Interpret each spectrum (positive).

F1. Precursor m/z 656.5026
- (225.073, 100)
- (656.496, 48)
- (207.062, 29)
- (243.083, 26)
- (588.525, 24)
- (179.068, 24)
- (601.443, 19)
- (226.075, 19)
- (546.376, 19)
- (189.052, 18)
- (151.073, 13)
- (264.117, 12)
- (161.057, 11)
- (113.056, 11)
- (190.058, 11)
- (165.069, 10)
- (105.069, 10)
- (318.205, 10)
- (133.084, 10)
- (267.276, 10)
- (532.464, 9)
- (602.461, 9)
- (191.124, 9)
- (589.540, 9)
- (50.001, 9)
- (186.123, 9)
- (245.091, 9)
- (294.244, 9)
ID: Ion formula probably C37H70NO8+. A better scan would help confirm this. Observed at 684 s.

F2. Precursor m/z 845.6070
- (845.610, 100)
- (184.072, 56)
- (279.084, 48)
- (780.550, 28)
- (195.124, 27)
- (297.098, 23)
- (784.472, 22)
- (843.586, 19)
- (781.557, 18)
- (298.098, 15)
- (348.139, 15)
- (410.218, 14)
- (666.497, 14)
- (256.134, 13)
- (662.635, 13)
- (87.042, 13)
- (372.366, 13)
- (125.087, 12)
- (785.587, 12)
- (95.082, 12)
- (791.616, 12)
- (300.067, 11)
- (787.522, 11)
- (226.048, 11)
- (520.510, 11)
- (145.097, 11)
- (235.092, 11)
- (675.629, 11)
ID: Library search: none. No formula scored well. Neutral losses: C2H4O2 to 785.587. Low-mass fragments fit 87.042 C4H7O2+. Observed at 635 s.

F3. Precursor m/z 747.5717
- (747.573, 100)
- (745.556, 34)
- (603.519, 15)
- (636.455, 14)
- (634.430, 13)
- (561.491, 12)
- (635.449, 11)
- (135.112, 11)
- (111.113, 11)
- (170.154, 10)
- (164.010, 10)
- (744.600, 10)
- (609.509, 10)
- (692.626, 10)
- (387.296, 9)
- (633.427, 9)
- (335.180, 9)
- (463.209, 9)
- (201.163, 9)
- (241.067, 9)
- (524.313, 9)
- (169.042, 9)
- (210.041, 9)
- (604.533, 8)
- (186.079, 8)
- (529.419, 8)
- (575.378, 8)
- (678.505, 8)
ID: Ion formula probably C40H79N2O10+. Observed at 767 s.
Peak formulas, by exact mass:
135.112 C5H15N2O2+
170.154 C10H20NO+
201.163 C15H21+
241.067 C6H13N2O8+
529.419 C29H57N2O6+
575.378 C30H55O10+
603.519 C35H71O7+
609.509 C37H69O6+
633.427 C32H61N2O10+
635.449 C32H63N2O10+
747.573 precursor
Structure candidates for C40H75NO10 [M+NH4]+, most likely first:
CCCCCCC=CCCCCCCCCCC(O)C(COC1OC(C(=O)O)C(O)C(O)C1O)NC(=O)C(O)CCCCCCCCCCCC 0.29
not listed 0.71

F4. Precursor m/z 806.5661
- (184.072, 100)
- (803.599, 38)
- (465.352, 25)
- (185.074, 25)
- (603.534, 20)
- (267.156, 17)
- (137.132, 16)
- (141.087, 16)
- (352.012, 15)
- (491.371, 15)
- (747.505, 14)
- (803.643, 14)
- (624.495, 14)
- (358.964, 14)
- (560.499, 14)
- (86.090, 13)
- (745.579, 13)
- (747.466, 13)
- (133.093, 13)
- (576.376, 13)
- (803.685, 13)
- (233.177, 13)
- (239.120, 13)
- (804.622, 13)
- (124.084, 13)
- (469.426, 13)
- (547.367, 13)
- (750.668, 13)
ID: Likely formula C46H80NO8P ([M+H]+, ion C46H81NO8P+). Likely class: Glycerophospholipids. Observed at 745 s.
Peak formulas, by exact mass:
137.132 C10H17+
267.156 C15H23O4+
469.426 C29H57O4+
491.371 C30H51O5+
560.499 C36H66NO3+
603.534 C39H71O4+

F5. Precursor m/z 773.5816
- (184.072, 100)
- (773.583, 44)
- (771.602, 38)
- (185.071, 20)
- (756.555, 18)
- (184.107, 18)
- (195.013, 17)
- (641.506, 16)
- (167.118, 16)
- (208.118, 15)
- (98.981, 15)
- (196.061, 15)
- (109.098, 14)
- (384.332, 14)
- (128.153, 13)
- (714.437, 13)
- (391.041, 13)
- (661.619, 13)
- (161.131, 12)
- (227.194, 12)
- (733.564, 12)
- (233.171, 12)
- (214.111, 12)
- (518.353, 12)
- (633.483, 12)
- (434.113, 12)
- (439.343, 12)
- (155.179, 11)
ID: Ion formula probably C42H82N2O8P+. Observed at 658 s.
Peak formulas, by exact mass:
155.179 C11H23+
161.131 C12H17+
196.061 C9H10NO4+
208.118 C8H18NO5+
633.483 C35H70O7P+
756.555 C42H79NO8P+
773.583 precursor

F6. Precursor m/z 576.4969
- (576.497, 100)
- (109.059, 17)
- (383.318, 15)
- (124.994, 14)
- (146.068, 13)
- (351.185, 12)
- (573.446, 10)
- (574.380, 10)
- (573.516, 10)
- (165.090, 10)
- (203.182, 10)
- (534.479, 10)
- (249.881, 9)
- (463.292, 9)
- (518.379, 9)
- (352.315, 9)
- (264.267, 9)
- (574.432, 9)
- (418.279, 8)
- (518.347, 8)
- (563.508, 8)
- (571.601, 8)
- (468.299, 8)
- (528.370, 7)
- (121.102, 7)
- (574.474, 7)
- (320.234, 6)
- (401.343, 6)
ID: Ion formula C34H67NNaO4+; adduct and structure open. This ion alone may not settle the call. Observed at 714 s.

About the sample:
Study organism: Homo sapiens
Acquired on: maXis
Preparation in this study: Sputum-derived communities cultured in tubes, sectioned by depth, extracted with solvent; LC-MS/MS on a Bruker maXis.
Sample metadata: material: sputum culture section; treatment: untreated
Study: 3D WinCF Tubes
Keywords: cystic fibrosis
Repository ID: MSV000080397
